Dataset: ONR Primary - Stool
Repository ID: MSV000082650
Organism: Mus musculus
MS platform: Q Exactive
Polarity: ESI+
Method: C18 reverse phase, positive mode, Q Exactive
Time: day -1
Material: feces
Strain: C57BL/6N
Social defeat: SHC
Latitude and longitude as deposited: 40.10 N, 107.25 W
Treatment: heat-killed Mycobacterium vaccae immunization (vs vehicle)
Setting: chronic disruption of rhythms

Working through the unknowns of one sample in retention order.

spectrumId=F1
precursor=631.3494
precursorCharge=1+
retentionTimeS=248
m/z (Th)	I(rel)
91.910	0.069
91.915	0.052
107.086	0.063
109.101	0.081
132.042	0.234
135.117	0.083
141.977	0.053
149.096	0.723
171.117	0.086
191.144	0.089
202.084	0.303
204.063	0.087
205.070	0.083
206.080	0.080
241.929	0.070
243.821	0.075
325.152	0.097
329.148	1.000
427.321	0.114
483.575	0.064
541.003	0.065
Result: Low-mass fragments fit 171.117 C13H15+, 149.096 C10H13O+, 135.117 C10H15+, 109.101 C8H13+, 107.086 C8H11+. Formula: undetermined. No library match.

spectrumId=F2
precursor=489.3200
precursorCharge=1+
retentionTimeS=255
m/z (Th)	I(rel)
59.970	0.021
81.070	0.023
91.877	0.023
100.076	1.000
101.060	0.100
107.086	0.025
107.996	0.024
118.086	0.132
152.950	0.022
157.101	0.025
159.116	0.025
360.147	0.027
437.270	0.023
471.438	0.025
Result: Best ion formula, uncertain: C29H45O6+. Another ion of the same compound would help confirm this. Some main peaks are unassigned, so the spectrum may be mixed.

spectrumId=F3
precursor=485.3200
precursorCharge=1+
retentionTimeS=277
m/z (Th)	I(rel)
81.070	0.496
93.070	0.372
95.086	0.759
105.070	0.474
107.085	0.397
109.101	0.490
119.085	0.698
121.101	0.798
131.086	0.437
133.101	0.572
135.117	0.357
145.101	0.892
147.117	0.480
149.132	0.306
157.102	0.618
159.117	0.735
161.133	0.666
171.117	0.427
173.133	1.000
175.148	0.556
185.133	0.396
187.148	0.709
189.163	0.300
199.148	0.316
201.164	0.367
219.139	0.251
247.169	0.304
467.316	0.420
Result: Ranked ion formulas (unconfirmed): C37H41+ 0.60. Under C37H41+: peaks explained: 201.164 C15H21+, 199.148 C15H19+, 189.163 C14H21+, 187.148 C14H19+, 185.133 C14H17+, 175.148 C13H19+, 173.133 C13H17+, 171.117 C13H15+, 161.133 C12H17+, 159.117 C12H15+, 157.102 C12H13+, 149.132 C11H17+, 147.117 C11H15+, 145.101 C11H13+, 135.117 C10H15+, 133.101 C10H13+, 131.086 C10H11+, 121.101 C9H13+, 119.085 C9H11+, 109.101 C8H13+, 107.085 C8H11+, 105.070 C8H9+, 95.086 C7H11+, 93.070 C7H9+, 81.070 C6H9+. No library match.

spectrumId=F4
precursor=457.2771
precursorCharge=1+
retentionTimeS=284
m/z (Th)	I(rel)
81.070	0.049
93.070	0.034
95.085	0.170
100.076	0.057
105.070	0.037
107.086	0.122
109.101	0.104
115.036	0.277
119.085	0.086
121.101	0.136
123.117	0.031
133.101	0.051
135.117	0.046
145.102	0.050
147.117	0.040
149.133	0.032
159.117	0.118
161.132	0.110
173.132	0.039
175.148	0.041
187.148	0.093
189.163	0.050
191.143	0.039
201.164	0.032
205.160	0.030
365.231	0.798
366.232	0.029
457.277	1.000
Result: Low-mass fragments fit 161.132 C12H17+, 159.117 C12H15+, 147.117 C11H15+, 145.102 C11H13+, 135.117 C10H15+, 133.101 C10H13+, 121.101 C9H13+, 119.085 C9H11+, 109.101 C8H13+, 107.086 C8H11+, 100.076 C5H10NO+, 95.085 C7H11+, 81.070 C6H9+. Ranked ion formulas (unconfirmed): C22H42NaO8+ 0.10. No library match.

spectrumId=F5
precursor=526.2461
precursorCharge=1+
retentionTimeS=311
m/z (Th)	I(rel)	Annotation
52.978	0.028
55.996	0.032
71.941	0.031
73.946	0.030
81.070	0.035
103.933	0.034
109.101	0.038
126.022	0.083	C2H8NO3S+
197.081	1.000	C10H13O4+
237.110	0.046
287.098	0.036
433.863	0.043
Result: Best ion formula, uncertain: C26H40NO8S+.

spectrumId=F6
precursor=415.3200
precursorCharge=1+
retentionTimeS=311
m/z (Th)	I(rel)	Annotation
63.020	0.104
72.909	0.106
81.070	0.138	C6H9+
95.086	0.240	C7H11+
109.101	0.127	C8H13+
118.086	1.000
119.086	0.173	C9H11+
121.101	0.209	C9H13+
133.101	0.232	C10H13+
147.117	0.167	C11H15+
161.133	0.172	C12H17+
225.234	0.141
397.310	0.698	C27H41O2+
Result: Ion formula C27H43O3+; adduct and structure open. This scan alone may not settle the call.

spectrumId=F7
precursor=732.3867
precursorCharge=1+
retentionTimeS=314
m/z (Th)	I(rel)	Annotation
72.081	0.393	C4H10N+
120.081	0.382	C8H10N+
127.087	0.247	C6H11N2O+
141.820	0.068
144.081	1.000	C10H10N+
146.097	0.220	C10H12N+
159.092	0.061	C10H11N2+
173.108	0.487	C11H13N2+
175.088	0.059	C10H11N2O+
198.168	0.055
201.101	0.185	C10H11N5+•
201.991	0.061
215.081	0.104	C12H11N2O2+
258.159	0.114
286.155	0.407	C16H20N3O2+
320.177	0.069
348.173	0.119	C23H24O3+•
555.072	0.062
Result: Best ion formula, uncertain: C42H50N7O5+.

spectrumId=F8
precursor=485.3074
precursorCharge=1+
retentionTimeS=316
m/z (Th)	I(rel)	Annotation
79.928	0.022
80.903	0.023
85.028	0.153	C4H5O2+
93.070	0.023
95.086	0.046	C7H11+
107.086	0.042	C8H11+
109.101	0.030	C8H13+
115.037	0.249	C3H8NaO3+
159.117	0.053	C12H15+
161.132	0.051	C12H17+
162.113	0.046
199.148	0.023
215.143	0.025
233.156	0.023
393.262	0.716	C21H38NaO5+
394.267	0.029
396.461	0.027
485.310	1.000	C24H46NaO8+ precursor
Result: Likely formula C24H46O8 ([M+Na]+, ion C24H46NaO8+). This scan alone may not settle the call.

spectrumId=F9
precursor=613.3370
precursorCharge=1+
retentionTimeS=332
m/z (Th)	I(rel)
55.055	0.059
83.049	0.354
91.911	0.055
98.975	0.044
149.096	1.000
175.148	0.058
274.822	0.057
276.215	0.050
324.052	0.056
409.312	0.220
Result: Low-mass fragments fit 149.096 C10H13O+, 83.049 C5H7O+, 55.055 C4H7+. Formula: undetermined. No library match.

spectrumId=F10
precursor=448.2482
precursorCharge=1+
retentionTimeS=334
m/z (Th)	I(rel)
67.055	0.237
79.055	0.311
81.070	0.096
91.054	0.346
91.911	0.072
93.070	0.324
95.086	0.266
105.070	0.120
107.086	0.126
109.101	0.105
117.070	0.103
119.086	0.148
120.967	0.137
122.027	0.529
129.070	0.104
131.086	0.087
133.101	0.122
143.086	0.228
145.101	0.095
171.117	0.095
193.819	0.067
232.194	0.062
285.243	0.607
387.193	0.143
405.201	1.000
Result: Low-mass fragments fit 171.117 C13H15+, 145.101 C11H13+, 143.086 C11H11+, 133.101 C10H13+, 131.086 C10H11+, 129.070 C10H9+, 119.086 C9H11+, 117.070 C9H9+, 109.101 C8H13+, 107.086 C8H11+, 105.070 C8H9+, 95.086 C7H11+, 93.070 C7H9+, 91.054 C7H7+, 81.070 C6H9+, 79.055 C6H7+, 67.055 C5H7+. Commonly read as 91.054 (benzyl or tropylium), though other structures fit. Formula: undetermined. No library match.

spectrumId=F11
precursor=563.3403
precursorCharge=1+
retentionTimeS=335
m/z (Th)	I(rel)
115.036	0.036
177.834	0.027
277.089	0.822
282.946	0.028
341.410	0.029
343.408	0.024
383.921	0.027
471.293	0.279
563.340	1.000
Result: Ranked ion formulas (unconfirmed): C26H52NaO11+ 0.29. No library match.

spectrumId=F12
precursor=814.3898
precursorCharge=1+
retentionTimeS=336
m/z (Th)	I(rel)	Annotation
60.893	0.056
65.997	0.066	C3NO+
92.884	0.060
148.101	0.075
182.079	0.096
227.078	0.116	C8H11N4O4+
253.262	0.085
322.154	0.125
326.148	0.076	C16H21N3NaO3+
368.159	1.000
390.417	0.071
421.220	0.390
456.043	0.095
464.936	0.076
467.227	0.432
474.817	0.072
614.298	0.126
Result: Likely formula C44H53N7O7 ([M+Na]+, ion C44H53N7NaO7+).

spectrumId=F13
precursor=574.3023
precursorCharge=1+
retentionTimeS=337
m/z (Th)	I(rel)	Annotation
64.975	0.020
72.081	0.129	C4H10N+
120.914	0.025
159.092	1.000	C10H11N2+
187.087	0.202	C11H11N2O+
328.166	0.323	C18H22N3O3+
355.910	0.033
Result: Best ion formula, uncertain: C32H40N5O5+.

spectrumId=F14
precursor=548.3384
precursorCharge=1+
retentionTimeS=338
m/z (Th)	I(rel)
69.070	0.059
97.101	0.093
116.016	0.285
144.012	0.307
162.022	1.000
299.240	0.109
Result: Low-mass fragments fit 97.101 C7H13+, 69.070 C5H9+. Ranked ion formulas (unconfirmed): C31H50NO5S+ 0.10. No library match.

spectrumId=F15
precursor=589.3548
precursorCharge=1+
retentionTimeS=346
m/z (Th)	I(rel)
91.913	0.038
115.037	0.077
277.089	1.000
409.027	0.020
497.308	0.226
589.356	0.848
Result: Ranked ion formulas (unconfirmed): C28H54NaO11+ 0.25. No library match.

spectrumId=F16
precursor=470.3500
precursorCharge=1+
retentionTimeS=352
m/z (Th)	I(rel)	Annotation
60.081	0.180	C3H10N+
67.054	0.032
69.070	0.041	C5H9+
81.070	0.128	C6H9+
83.086	0.041	C6H11+
85.029	1.000	C4H5O2+
91.054	0.035
93.070	0.050	C7H9+
95.086	0.080	C7H11+
107.086	0.052	C8H11+
109.101	0.036
121.101	0.070	C9H13+
133.101	0.055	C10H13+
135.117	0.080	C10H15+
147.117	0.048	C11H15+
277.216	0.145	C18H29O2+
312.794	0.031
379.248	0.046
413.120	0.048
470.344	0.257	C26H48NO6+ precursor
Result: Tentatively the lipid CAR 19:2;O2 (C26H47NO6, [M+H]+).

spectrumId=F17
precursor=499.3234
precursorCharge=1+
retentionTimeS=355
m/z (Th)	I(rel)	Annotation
110.967	0.023
115.037	0.268	C3H8NaO3+
407.277	0.145	C22H40NaO5+
437.523	0.029
461.201	0.028
499.326	1.000	C25H48NaO8+ precursor
Result: Best ion formula, uncertain: C25H48NaO8+.

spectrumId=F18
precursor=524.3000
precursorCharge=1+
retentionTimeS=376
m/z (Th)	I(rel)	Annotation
57.034	0.041	C3H5O+
60.045	0.049	C2H6NO+
86.096	0.083	C5H12N+
88.039	0.376	C3H6NO2+
91.910	0.044
95.085	0.039
97.101	0.060	C7H13+
98.984	0.046	H4O4P+
105.069	0.035
106.050	0.207	C3H8NO3+
135.117	0.045	C10H15+
147.950	0.037
153.069	0.039
155.011	0.171	C3H8O5P+
184.073	1.000	C5H15NO4P+
185.077	0.213
186.078	0.050
292.293	0.040
301.787	0.044
335.040	0.039
339.290	0.584	C21H39O3+
354.422	0.039
Result: Likely the lipid LPS 18:1 (C24H46NO9P, [M+H]+).

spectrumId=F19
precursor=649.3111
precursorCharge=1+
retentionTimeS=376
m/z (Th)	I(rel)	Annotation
63.030	0.054
98.984	0.397	H4O4P+
126.967	0.059
155.010	1.000	C3H8O5P+
173.021	0.083	C3H10O6P+
211.036	0.335	C6H12O6P+
229.047	0.105	C6H14O7P+
234.976	0.115	C3H9O8P2+
291.003	0.152	C6H13O9P2+
485.306	0.070
Result: Best ion formula, uncertain: C27H55O13P2+.
